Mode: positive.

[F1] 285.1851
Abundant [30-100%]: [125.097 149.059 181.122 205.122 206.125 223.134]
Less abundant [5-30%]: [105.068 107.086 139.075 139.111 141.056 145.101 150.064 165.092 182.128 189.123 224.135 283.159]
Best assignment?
Tentative composition C19H25O2+. RT 3.2 min.

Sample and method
Organism or sample type: Cyanobacteria
Instrument: maXis
Title: Cyanobacteria Plate 32 33 34
Tags: cyanobacterial extracts
